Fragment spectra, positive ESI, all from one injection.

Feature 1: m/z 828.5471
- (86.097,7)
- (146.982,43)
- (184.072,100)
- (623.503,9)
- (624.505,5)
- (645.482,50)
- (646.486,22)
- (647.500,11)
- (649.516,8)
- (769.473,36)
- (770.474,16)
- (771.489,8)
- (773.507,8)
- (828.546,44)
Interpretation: Neutral losses: C3H9N to 769.473. Low-mass fragments fit 86.097 C5H12N+. RT 8.9 min.

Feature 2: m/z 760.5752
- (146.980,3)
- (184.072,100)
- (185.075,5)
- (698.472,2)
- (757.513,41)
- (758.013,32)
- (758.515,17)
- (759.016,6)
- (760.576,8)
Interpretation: Ion formula probably C42H81NO8P+. What was isolated is the M+2 isotope of that ion. RT 9.4 min.

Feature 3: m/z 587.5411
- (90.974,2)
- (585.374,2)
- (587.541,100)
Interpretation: Reads as inorganic or metal-containing ion. A better scan would help confirm this. RT 9.5 min.

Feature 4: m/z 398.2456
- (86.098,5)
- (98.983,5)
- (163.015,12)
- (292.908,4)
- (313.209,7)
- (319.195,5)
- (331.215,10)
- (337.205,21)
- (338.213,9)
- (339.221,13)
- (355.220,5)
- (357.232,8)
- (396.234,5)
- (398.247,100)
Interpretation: The ion is C26H33NNaO+. Another ion of the same compound would help confirm this. RT 7.5 min.

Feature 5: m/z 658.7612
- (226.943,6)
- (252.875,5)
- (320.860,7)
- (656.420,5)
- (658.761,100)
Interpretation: Reads as inorganic or metal-containing ion. RT 9.7 min.

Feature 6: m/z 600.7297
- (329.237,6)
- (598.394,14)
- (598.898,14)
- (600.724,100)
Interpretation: Reads as inorganic or metal-containing ion. A better scan would help confirm this. RT 9.1 min.

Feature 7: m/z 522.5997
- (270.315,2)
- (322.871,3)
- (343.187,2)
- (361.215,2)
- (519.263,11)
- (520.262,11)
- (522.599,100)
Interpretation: Ion formula probably C36H76N+. A better scan would help confirm this. RT 8.5 min.

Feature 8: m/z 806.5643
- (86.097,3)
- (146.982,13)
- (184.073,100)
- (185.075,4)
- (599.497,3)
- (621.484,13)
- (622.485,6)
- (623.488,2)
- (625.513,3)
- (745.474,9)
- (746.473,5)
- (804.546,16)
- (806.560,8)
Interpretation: Ion formula probably C46H79NO8P+. What was isolated is the M+2 isotope of that ion. RT 9.1 min.

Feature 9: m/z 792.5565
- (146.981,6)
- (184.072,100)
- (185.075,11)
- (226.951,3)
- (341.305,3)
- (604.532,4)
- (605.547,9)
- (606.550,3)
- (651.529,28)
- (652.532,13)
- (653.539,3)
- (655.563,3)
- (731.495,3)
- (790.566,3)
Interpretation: The ion is C45H79NO8P+. RT 9.2 min.

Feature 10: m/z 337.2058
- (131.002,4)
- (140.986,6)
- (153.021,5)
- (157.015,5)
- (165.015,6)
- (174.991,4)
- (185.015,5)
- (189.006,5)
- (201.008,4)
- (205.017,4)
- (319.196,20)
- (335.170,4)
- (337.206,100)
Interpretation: Ion formula probably C19H30ClN2O+. A better scan would help confirm this. RT 8.0 min.

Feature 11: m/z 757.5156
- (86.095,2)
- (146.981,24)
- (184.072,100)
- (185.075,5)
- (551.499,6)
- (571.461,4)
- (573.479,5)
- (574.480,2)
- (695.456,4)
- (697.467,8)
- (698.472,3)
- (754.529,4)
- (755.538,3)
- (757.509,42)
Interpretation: Ion formula probably C40H74N2O9P+. A better scan would help confirm this. RT 9.4 min.

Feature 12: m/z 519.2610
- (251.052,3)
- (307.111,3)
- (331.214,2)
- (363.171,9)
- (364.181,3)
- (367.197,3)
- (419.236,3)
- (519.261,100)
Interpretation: Tentatively Cc1c(C)c(S(=O)(=O)NC(N)=NCCCC(N)C(=O)OC(C)(C)C)c(C)c2c1OC(C)(C)CC2 (C24H40N4O5S, [M+Na]+). Another ion of the same compound would help confirm this. RT 7.8 min.
Fragment ions: m/z 519.261 precursor; m/z 419.236 C21H36N2NaO3S+ (C3H4N2O2 lost); m/z 307.111 C15H19N2O3S+

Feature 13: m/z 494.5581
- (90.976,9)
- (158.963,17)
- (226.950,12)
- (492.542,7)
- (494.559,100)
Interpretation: Reads as inorganic or metal-containing ion. RT 9.6 min.

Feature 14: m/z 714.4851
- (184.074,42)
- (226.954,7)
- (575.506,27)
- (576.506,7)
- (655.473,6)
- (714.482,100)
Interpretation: Formula candidates: C35H74NO9P2+ (score 0.14, explains 100%). RT 8.6 min.

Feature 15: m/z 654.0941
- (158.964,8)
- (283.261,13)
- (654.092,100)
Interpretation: Reads as inorganic or metal-containing ion. A better scan would help confirm this. RT 9.5 min.

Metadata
Organism: Mus musculus
Instrument: impact
Preparation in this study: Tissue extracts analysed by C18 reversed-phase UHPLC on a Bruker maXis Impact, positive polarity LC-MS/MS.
Method: C18 RP-UHPLC positive maXis Impact
Treatment: GBS colonization
Material: uterus
Tags: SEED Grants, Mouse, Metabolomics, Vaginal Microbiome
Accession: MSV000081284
